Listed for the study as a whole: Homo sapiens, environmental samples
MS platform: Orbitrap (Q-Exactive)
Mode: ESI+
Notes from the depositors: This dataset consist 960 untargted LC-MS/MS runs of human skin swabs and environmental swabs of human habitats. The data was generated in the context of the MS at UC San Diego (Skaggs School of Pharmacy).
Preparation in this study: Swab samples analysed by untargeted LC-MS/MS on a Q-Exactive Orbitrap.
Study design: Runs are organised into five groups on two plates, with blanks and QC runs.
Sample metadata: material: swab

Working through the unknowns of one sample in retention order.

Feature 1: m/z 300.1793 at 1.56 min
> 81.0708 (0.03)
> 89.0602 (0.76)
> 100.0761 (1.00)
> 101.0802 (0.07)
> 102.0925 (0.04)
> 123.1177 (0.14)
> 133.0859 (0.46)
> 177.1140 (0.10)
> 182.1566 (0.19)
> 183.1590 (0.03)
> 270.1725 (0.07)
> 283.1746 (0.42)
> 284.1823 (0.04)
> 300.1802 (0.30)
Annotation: Fragments with one fitting formula: 133.0859 C6H13O3+, 100.0761 C5H10NO+, 89.0602 C4H9O2+. Commonly read as 133.0859 (polyethylene glycol unit), 89.0602 (polyethylene glycol unit), though other structures fit. Formula: undetermined. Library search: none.

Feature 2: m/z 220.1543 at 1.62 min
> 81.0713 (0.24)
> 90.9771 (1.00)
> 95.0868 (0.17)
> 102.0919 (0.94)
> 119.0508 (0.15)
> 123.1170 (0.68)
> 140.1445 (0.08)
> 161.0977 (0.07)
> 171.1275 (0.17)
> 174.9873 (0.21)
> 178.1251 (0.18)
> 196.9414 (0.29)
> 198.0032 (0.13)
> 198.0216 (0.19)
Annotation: Ion formula probably C10H22NO4+. This ion alone may not settle the call. Much of the strong signal is not assigned to this ion.

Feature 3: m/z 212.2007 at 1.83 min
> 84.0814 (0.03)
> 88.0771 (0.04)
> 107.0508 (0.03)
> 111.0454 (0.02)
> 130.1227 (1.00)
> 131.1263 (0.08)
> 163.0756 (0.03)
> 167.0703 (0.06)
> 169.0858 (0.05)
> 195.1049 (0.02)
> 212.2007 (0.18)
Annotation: Fragments with one fitting formula: 130.1227 C7H16NO+. Candidate ion formulas, none certain: C13H26NO+ (score 0.72, explains 42%). If right, neutral C13H25NO, [M+H]+. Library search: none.

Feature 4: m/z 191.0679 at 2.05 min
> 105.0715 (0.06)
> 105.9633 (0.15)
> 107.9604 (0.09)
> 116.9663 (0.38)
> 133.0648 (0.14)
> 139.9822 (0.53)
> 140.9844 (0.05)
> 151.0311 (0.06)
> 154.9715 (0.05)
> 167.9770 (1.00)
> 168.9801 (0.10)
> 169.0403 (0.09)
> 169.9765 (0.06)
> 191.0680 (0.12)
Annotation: Ion formula C9H12NaO3+; adduct and structure open. This ion alone may not settle the call. Much of the strong signal is not assigned to this ion.

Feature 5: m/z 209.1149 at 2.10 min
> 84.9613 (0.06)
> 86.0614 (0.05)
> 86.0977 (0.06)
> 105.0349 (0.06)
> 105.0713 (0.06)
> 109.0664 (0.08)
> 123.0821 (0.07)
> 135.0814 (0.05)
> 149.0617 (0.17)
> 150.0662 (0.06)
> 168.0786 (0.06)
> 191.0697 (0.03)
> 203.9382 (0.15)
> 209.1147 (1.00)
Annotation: Formula: undetermined. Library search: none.

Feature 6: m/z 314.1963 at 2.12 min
> 81.0712 (0.04)
> 100.0761 (1.00) C5H10NO+
> 102.0916 (0.34) C5H12NO+
> 105.0351 (0.11)
> 123.1171 (0.28) C9H15+
> 124.1133 (0.04)
> 149.0597 (0.47) C9H9O2+
> 152.1443 (0.03)
> 156.0134 (0.30)
> 182.1544 (0.18) C11H20NO+
> 202.1094 (0.05)
> 214.1464 (0.05)
> 271.0362 (0.34)
> 284.1894 (0.06)
Annotation: Ion formula probably C16H28NO5+.

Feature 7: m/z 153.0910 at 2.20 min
> 90.9482 (0.23)
> 93.0704 (0.69) C7H9+ loss of C2H4O2
> 94.0737 (0.06)
> 95.0498 (0.08) C6H7O+ loss of C3H6O
> 107.0858 (0.05) C8H11+ loss of CH2O2
> 108.9588 (0.05)
> 111.0444 (0.18) C6H7O2+ loss of C3H6
> 111.0808 (0.95) C7H11O+ loss of C2H2O
> 111.9688 (0.07)
> 112.0840 (0.10)
> 113.9640 (1.00)
> 125.0599 (0.12) C7H9O2+ loss of C2H4
> 131.9743 (0.52)
> 153.0909 (0.14) precursor
Annotation: Ion formula C9H13O2+; adduct and structure open.

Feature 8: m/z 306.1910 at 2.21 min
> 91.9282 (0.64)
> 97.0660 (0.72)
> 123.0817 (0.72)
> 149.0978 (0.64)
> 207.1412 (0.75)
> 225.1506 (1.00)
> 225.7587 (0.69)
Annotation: Ion formula C14H28NO6+; adduct and structure open. This scan alone may not settle the call. Much of the strong signal is not assigned to this ion.

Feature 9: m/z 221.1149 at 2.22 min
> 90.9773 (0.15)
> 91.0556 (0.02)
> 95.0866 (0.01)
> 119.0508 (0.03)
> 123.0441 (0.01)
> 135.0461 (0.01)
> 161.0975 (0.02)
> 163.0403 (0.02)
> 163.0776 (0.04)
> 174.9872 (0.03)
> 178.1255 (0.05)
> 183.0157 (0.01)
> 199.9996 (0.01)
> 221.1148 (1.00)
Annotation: Ion formula probably C11H18NaO3+. This ion alone may not settle the call.

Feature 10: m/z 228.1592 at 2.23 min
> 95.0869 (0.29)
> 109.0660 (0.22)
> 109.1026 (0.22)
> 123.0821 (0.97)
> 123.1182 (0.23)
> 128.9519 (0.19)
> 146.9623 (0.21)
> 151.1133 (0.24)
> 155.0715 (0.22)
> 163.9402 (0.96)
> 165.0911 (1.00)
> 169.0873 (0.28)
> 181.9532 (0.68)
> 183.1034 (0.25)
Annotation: Ion formula probably C12H22NO3+. This scan alone may not settle the call.

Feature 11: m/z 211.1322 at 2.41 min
> 91.0547 (0.18) C7H7+
> 107.0859 (0.14) C8H11+
> 119.0858 (0.22) C9H11+ loss of C3H8O3
> 123.0807 (0.12) C8H11O+ loss of C4H8O2
> 123.1170 (0.11) C9H15+ loss of C3H4O3
> 147.1167 (0.38) C11H15+ loss of CH2O2 + H2O
> 149.0600 (0.09) C9H9O2+ loss of C3H10O
> 151.1117 (1.00) C10H15O+ loss of C2H4O2
> 152.1171 (0.13)
> 165.1298 (0.08)
> 175.1116 (0.11) C12H15O+ loss of 2 H2O
> 180.0463 (0.14)
> 193.1223 (0.24) C12H17O2+ loss of H2O
> 211.1355 (0.13) precursor
Annotation: C12H19O3+; most likely C12H18O3 as [M+H]+. No structure assigned.

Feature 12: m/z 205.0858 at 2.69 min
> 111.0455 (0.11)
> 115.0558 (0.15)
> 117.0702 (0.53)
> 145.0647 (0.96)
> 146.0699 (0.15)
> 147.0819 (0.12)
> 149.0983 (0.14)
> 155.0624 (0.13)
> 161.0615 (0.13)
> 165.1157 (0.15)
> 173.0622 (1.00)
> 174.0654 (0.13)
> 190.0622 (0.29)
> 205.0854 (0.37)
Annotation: Ion formula C12H13O3+; adduct and structure open. Possibly formed in the source.

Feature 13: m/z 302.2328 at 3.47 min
> 90.9777 (0.07)
> 101.0607 (0.07) C5H9O2+
> 121.1015 (0.28) C9H13+
> 123.0806 (1.00) C8H11O+
> 123.1180 (0.05) C9H15+
> 137.0612 (0.20)
> 139.1128 (0.06) C9H15O+
> 181.1222 (0.39)
> 184.9578 (0.05)
> 194.9436 (0.23)
> 212.9525 (0.07)
> 221.1572 (0.21)
> 239.1641 (0.36) C14H23O3+ loss of C2H9NO
> 243.2539 (0.05)
Annotation: C16H32NO4+; most likely C16H28O4 as [M+NH4]+. No structure assigned.

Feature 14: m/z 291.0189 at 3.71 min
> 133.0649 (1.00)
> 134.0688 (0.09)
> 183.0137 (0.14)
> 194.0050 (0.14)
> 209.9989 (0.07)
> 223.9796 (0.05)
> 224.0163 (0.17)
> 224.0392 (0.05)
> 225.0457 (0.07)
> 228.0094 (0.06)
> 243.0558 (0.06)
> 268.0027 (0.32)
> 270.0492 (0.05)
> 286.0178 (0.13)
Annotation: Reads as iron adduct ion (FeC13H12N2ONa+).

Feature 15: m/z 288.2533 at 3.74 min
> 90.9772 (0.40)
> 95.0867 (0.03)
> 109.1023 (0.03)
> 124.0885 (0.08)
> 149.1342 (0.07)
> 158.9650 (0.05)
> 165.1160 (0.03)
> 166.0997 (0.06)
> 180.1774 (0.06)
> 220.9344 (0.13)
> 226.1596 (0.06)
> 226.1801 (1.00) C13H24NO2+ loss of C3H10O
> 227.1829 (0.11)
> 244.1941 (0.08)
Annotation: Ion formula probably C16H34NO3+.

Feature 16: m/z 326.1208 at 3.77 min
> 89.0609 (0.05) C4H9O2+
> 107.0478 (0.03)
> 107.0859 (0.21) C8H11+
> 123.0431 (0.10)
> 125.0963 (0.48) C8H13O+
> 126.1007 (0.04)
> 137.0596 (0.03)
> 147.0798 (0.05)
> 155.0314 (1.00) C5H8NaO4+
> 163.0407 (0.08)
> 279.1198 (0.59)
> 280.1276 (0.11)
> 281.1026 (0.05)
> 326.1210 (0.48) precursor
Annotation: C13H21NNaO7+; most likely C13H21NO7 as [M+Na]+. No structure assigned.

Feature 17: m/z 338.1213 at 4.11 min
> 93.0711 (0.06)
> 95.0869 (0.15)
> 109.1022 (0.10) C8H13+
> 119.0872 (0.21)
> 123.1177 (0.10) C9H15+
> 137.0973 (0.05) C9H13O+
> 149.0737 (0.05)
> 155.0313 (1.00) C5H8NaO4+
> 223.1331 (0.04) C13H19O3+
> 240.9171 (0.04)
> 250.0839 (0.05)
> 291.1199 (0.83)
> 292.1292 (0.07)
> 338.1208 (0.47) precursor
Annotation: C14H21NNaO7+; most likely C14H21NO7 as [M+Na]+. No structure assigned.

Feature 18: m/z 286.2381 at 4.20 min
> 81.0704 (0.08) C6H9+
> 82.0783 (0.07)
> 83.0497 (0.40) C5H7O+
> 83.0867 (0.02)
> 84.0458 (0.04)
> 95.0866 (0.03)
> 107.0870 (0.03)
> 123.1169 (1.00) C9H15+
> 125.0975 (0.04)
> 148.0247 (0.02)
> 170.1190 (0.02)
> 175.0156 (0.12)
> 231.0812 (0.04)
> 247.1346 (0.03)
Annotation: Ion formula probably C16H32NO3+.

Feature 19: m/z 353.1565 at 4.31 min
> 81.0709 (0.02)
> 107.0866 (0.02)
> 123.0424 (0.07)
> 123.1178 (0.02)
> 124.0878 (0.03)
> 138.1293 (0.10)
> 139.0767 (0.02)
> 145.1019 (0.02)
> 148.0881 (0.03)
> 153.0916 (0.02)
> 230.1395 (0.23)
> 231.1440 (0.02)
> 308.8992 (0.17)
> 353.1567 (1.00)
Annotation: Fragments with one fitting formula: 153.0916 C9H13O2+, 145.1019 C11H13+. Formula: undetermined. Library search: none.

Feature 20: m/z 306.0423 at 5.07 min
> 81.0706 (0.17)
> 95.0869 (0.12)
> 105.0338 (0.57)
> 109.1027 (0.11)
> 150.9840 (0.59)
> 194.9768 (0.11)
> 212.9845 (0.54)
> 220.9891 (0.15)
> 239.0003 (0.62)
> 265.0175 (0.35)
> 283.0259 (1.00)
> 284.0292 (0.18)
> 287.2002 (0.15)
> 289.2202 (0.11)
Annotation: Reads as iron adduct ion (FeC13H16NO4+).

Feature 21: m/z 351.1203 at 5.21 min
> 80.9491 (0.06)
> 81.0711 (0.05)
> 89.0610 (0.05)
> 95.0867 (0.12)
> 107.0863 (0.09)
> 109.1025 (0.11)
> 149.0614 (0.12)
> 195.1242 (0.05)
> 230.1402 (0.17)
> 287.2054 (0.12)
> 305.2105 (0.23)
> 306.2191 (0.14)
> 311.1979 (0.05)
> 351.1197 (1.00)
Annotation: Formula: undetermined. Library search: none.

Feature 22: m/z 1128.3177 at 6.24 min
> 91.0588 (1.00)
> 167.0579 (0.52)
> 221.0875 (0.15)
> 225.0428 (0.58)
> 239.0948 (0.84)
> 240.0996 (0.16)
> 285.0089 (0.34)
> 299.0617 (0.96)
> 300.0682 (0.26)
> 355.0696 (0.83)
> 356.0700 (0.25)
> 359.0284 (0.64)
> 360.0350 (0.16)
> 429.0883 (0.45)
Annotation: Reads as siloxane background ion.

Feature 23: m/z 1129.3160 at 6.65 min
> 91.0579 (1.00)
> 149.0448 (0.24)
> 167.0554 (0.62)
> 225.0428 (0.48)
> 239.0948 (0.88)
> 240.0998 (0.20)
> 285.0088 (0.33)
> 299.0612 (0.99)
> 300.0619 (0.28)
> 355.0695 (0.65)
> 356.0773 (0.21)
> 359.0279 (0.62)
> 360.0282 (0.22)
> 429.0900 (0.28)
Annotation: Reads as siloxane background ion.

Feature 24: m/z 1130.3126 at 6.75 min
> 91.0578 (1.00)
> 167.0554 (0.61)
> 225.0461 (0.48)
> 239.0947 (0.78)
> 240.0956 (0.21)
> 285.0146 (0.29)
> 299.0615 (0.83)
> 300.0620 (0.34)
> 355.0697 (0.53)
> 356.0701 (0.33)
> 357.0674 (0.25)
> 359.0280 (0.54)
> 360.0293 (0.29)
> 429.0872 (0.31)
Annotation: Reads as siloxane background ion.

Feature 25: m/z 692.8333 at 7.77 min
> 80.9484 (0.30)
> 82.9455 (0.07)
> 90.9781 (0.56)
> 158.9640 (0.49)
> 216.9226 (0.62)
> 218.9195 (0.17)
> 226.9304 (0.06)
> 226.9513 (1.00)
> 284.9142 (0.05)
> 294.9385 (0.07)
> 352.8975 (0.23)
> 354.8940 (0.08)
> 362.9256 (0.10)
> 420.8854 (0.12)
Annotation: Reads as inorganic or metal-containing ion.
